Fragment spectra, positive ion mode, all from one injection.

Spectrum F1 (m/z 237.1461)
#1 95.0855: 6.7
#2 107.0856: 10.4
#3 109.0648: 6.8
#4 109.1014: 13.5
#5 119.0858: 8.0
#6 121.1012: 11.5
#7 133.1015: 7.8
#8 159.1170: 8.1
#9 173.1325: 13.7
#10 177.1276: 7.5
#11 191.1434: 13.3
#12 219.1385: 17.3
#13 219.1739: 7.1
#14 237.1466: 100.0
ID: Ion C12H22NaO3+, likely [M+Na]+ of C12H22O3; structure open. This ion alone may not settle the call. (p = 0.88). Retention time: 468 s.

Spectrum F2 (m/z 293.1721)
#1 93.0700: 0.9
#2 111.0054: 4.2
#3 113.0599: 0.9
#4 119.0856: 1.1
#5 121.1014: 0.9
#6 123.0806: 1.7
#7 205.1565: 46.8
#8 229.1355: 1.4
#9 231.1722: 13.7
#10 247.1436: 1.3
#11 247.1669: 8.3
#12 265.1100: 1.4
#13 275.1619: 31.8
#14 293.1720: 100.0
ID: Losses from the precursor: H2O to 275.1619, CH2O2 to 247.1669. Ion C15H26NaO4+, likely [M+Na]+ of C15H26O4; structure open. (p = 0.84). Retention time: 469 s.

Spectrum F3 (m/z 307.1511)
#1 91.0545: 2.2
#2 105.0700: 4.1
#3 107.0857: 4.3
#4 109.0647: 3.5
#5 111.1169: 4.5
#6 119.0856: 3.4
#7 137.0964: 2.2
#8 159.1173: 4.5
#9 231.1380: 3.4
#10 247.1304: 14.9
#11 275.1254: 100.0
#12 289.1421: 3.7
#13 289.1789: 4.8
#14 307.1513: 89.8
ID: Losses from the precursor: CH4O to 275.1254, C2H4O2 to 247.1304. Ion C15H24NaO5+, likely [M+Na]+ of C15H24O5; structure open. A better scan would help confirm this. (p = 0.75). Retention time: 469 s.
Chance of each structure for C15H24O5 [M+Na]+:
Dihydroartemisinin, CC1CCC2C(C)C(O)OC3OC4(C)CCC1C32OO4 (0.30)
CC1CCC2C(C)C(O)OC3OCC4(C)CC1C32OO4 (0.14)
CC(C=O)C1CCC(C)C2CCC3(C)OOC12C(O)O3 (0.11)
CC1C(O)OC2OC3(C)CCC4(C)CCCC1C24OO3 (0.04)
CC1CCC2C(C)C(O)OC3OC4(C)OC32C1CC4O (0.03)
none of these (0.38)

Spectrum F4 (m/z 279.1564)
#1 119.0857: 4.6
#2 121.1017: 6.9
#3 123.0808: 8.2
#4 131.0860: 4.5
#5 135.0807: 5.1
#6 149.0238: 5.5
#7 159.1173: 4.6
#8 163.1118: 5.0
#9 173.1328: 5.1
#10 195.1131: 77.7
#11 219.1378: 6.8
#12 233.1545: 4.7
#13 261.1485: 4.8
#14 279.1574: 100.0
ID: Ion formula probably C14H24NaO4+. This ion alone may not settle the call. Retention time: 473 s.

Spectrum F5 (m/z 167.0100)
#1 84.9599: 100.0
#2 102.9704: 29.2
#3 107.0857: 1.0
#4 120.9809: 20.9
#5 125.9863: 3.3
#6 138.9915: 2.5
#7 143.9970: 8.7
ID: Reads as calcium adduct ion (CaC3H8N2O2Na+). (p = 0.86). Retention time: 475 s.

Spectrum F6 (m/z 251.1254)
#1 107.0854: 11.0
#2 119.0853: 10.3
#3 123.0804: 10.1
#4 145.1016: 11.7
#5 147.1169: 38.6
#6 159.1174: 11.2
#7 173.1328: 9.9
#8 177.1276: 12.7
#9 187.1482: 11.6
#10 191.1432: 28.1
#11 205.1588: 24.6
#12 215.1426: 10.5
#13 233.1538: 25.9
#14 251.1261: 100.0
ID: Ion C12H20NaO4+, likely [M+Na]+ of C12H20O4; structure open. (p = 0.85). Retention time: 477 s.

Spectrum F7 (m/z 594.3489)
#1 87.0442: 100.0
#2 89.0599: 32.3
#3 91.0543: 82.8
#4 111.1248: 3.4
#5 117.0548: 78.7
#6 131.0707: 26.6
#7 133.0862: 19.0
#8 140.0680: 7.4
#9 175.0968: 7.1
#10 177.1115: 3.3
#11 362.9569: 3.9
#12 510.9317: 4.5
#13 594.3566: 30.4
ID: Ion C28H52NO12+, likely [M+NH4]+ of C28H48O12; structure open. (p = 0.84). Retention time: 480 s.
Chance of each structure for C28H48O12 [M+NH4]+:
O=C(O)CCOCCOCCOCCOCCOCCOCCOCCOCCOCCOCc1ccccc1 (0.19)
O=C(CCOCCOCCOCCOCCOCCOCCOCCOCCOCCO)OCc1ccccc1 (0.15)
COC(=O)COCCOCCOCCOCCOCCOCCOCCOCCOCCOCc1ccccc1 (0.04)
COC(=O)CCOCCOCCOCCOCCOCCOCCOCCOCC(O)COCc1ccccc1 (in silico) (0.03)
none of these (0.59)

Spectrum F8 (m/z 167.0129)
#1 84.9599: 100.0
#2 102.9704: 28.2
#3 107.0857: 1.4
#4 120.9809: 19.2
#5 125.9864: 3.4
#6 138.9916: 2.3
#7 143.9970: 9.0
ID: Likely inorganic or metal-containing ion. (p = 0.80). Retention time: 480 s.

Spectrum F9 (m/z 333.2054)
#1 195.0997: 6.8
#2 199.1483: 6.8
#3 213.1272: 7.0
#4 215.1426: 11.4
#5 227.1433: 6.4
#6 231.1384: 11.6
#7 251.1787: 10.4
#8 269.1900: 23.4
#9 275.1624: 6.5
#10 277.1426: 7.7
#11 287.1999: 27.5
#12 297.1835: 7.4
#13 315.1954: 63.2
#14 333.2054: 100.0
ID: Losses from the precursor: H2O to 315.1954, CH2O2 to 287.1999, C4H8 to 277.1426, CH2O2 + H2O to 269.1900. Ion C20H29O4+, likely [M+H]+ of C20H28O4; structure open. (p = 0.72). Retention time: 481 s.
Chance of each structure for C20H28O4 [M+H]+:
CC(C)(O)c1ccc2c(c1)C(O)CC1C(C)(C(=O)O)CCCC21C (0.07)
C=CC1(C)CCC2=C(C(=O)CC3C(C)(C(=O)O)CCCC23C)C1O (0.07)
none of these (0.86)

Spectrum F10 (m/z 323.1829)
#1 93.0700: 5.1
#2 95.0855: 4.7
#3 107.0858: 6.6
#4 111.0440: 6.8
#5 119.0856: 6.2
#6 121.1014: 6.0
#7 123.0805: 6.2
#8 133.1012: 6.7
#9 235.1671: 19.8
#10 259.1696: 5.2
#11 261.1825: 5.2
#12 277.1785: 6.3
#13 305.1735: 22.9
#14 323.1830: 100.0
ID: Losses from the precursor: H2O to 305.1735, CH2O2 to 277.1785. Ion formula probably C16H28NaO5+. (p = 0.73). Retention time: 483 s.

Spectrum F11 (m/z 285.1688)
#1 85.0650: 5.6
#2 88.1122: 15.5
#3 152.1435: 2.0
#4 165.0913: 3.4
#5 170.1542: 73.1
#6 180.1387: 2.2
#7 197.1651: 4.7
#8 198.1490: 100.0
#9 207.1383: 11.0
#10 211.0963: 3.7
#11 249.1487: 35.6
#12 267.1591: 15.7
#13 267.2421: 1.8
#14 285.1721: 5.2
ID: Losses from the precursor: H2O to 267.1591, 2 H2O to 249.1487. Ion formula probably C15H25O5+. A better scan would help confirm this. Much of the strong signal is not assigned to this ion. Retention time: 484 s.

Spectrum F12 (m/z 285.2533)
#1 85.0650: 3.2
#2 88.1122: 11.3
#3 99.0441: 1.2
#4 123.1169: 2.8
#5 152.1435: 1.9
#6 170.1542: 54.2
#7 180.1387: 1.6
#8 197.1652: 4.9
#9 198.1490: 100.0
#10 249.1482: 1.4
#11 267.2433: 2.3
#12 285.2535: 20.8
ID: Tentatively N,N'-dipentylhexanediamide, CCCCCNC(=O)CCCCC(=O)NCCCCC (C16H32N2O2, [M+H]+). Class: Fatty Acyls. (p = 0.59). Retention time: 487 s.
Chance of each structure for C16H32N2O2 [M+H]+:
N,N'-dipentylhexanediamide, CCCCCNC(=O)CCCCC(=O)NCCCCC (0.59)
N,N'-bis(3-methylbutyl)hexanediamide, CC(C)CCNC(=O)CCCCC(=O)NCCC(C)C (0.06)
none of these (0.35)

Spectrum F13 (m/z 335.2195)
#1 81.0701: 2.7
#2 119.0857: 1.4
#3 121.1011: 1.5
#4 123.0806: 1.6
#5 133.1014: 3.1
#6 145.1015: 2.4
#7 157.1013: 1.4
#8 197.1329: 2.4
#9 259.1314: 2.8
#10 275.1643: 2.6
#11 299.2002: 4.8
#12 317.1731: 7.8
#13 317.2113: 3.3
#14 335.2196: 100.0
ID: Ion formula probably C18H32NaO4+. This spectrum alone may not be enough to confirm it. (p = 0.54). Retention time: 489 s.

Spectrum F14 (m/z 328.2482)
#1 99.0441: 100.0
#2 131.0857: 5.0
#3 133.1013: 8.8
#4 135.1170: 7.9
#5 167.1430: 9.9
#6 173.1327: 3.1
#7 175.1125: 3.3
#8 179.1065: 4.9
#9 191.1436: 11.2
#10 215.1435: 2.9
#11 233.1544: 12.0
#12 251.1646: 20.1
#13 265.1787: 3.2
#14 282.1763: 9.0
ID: Fragments with one fitting formula: 167.1430 C11H19O+, 135.1170 C10H15+, 99.0441 C5H7O2+. Ranked ion formulas (unconfirmed): C18H34NO4+, score 0.78. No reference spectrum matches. Retention time: 490 s.

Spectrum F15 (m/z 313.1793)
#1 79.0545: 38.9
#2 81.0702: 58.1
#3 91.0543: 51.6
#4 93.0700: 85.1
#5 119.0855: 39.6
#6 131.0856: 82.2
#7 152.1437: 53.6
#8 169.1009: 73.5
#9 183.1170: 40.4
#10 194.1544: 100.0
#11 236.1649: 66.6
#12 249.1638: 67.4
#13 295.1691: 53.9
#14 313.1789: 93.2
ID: Losses from the precursor: H2O to 295.1691, CH2O2 + H2O to 249.1638. Ion formula probably C20H25O3+. A better scan would help confirm this. (p = 0.84). Retention time: 491 s.

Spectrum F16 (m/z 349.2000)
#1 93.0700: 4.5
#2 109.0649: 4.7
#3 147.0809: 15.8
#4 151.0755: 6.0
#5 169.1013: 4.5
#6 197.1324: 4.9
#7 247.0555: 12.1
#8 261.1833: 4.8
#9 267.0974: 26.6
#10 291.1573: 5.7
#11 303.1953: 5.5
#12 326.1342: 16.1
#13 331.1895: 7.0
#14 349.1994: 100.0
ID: Losses from the precursor: H2O to 331.1895, CH2O2 to 303.1953. Ion formula C20H29O5+; adduct and structure open. A better scan would help confirm this. Retention time: 492 s.

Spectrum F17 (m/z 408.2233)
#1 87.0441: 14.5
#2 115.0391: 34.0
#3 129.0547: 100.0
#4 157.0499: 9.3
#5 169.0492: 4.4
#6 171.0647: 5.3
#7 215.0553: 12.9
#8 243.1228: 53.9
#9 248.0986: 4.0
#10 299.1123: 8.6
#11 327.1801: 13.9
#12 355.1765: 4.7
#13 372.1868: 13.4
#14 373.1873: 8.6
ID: Ion C18H34NO9+, likely [M+NH4]+ of C18H30O9; structure open. (p = 0.83). Retention time: 500 s.

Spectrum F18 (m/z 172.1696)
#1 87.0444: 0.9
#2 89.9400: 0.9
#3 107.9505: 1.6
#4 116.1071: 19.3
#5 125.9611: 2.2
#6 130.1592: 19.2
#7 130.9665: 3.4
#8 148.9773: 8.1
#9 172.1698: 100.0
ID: Losses from the precursor: C2H2O to 130.1592, C4H8 to 116.1071. Tentatively N,N-Dibutylacetamide, CCCCN(CCCC)C(C)=O (C10H21NO, [M+H]+). (p = 0.65). Retention time: 500 s.
Chance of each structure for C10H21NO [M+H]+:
N,N-Dibutylacetamide, CCCCN(CCCC)C(C)=O (0.65)
none of these (0.35)

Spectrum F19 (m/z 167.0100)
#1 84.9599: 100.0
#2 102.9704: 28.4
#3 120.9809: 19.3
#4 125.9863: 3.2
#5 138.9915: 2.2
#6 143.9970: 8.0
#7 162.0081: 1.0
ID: Reads as calcium adduct ion (CaC3H8N2O2Na+). (p = 0.86). Retention time: 504 s.

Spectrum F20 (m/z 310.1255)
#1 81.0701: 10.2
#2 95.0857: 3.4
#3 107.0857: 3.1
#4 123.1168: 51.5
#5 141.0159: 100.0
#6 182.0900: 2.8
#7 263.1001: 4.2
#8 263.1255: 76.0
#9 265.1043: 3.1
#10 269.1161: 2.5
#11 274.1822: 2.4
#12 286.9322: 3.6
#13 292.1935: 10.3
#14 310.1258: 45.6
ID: Ion formula probably C13H21NNaO6+. (p = 0.62). Retention time: 504 s.

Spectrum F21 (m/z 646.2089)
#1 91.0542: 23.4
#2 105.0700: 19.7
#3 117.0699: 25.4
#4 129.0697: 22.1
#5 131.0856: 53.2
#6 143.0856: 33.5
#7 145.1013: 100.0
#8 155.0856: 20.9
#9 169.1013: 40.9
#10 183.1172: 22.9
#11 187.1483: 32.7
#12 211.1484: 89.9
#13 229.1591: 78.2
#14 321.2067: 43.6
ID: Fragments with one fitting formula: 169.1013 C13H13+, 145.1013 C11H13+, 143.0856 C11H11+, 131.0856 C10H11+, 117.0699 C9H9+. Ranked ion formulas (unconfirmed): C26H36N3O16+, score 0.29. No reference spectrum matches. Retention time: 508 s.

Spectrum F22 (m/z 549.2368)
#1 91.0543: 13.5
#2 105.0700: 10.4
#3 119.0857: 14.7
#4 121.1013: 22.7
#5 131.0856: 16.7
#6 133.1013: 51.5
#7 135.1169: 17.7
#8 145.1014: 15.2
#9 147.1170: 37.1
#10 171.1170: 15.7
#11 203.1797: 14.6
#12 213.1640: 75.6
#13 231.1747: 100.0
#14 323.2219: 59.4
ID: Tentatively the lipid SQMG 16:4 (C25H40O11S, [M+H]+). (p = 0.68). Retention time: 515 s.

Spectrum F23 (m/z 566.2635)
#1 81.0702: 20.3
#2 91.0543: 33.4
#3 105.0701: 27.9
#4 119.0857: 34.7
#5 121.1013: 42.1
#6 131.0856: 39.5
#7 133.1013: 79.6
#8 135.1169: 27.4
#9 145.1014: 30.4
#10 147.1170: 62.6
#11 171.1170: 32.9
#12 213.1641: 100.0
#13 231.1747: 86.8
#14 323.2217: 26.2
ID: Tentatively the lipid SQMG 16:4 (C25H40O11S, [M+NH4]+). (p = 0.56). Retention time: 516 s.

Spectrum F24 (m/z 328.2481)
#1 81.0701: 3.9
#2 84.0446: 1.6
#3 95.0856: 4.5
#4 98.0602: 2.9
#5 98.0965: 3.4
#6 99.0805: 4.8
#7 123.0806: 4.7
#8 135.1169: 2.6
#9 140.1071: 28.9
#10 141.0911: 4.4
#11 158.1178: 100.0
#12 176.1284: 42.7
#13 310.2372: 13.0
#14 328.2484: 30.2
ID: Losses from the precursor: H2O to 310.2372. [M+H]+ of C18H33NO4; probably CC(C)CC1NC(=O)CCCCCCCC(C)OC(=O)CC1O or a near isomer. (p = 0.77). Retention time: 533 s.
Chance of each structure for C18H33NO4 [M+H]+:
CC(C)CC1NC(=O)CCCCCCCC(C)OC(=O)CC1O (0.32)
none of these (0.68)

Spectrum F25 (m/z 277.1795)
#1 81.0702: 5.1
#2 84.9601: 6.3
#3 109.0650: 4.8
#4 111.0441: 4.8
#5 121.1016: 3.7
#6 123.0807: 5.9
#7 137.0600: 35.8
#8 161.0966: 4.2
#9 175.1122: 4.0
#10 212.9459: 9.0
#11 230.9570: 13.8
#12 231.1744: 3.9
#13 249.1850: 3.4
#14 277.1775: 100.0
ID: Losses from the precursor: CH2O2 to 231.1744. Fragments with one fitting formula: 137.0600 C8H9O2+, 123.0807 C8H11O+, 111.0441 C6H7O2+, 109.0650 C7H9O+, 81.0702 C6H9+. No confident formula. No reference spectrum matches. Retention time: 534 s.

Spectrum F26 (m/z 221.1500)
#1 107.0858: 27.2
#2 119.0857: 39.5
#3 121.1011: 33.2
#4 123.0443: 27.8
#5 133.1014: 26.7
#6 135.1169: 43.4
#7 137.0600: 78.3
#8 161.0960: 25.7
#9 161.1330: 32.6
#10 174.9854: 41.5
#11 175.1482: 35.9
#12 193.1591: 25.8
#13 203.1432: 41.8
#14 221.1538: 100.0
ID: No confident formula. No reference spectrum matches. Retention time: 539 s.

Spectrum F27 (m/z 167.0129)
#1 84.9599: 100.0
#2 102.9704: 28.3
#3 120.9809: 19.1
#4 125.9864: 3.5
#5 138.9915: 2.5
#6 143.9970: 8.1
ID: Likely inorganic or metal-containing ion. (p = 0.80). Retention time: 541 s.

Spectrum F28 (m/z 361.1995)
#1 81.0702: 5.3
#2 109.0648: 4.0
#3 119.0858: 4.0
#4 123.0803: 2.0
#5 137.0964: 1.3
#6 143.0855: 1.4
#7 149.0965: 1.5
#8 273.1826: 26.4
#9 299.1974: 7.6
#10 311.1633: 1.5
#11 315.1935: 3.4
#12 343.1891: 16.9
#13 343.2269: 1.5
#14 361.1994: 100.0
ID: Losses from the precursor: H2O to 343.1891, CH2O2 to 315.1935. Ion formula probably C21H29O5+. A better scan would help confirm this. Retention time: 542 s.

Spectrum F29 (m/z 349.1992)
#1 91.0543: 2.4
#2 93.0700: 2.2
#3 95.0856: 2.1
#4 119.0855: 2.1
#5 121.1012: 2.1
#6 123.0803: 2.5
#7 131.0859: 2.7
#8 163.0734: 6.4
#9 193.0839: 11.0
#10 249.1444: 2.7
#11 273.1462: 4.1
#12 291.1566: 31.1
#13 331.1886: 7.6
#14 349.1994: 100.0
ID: Losses from the precursor: H2O to 331.1886. Ion formula probably C18H30NaO5+. (p = 0.65). Retention time: 543 s.

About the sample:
Organism or sample type: Pseudo-nitzschia multiseries
MS platform: Q-Exactive
Material: culture dissolved organic matter
Extract: filtered (DOM)
Project: Pseudonitzschia Metabolomes
Tags: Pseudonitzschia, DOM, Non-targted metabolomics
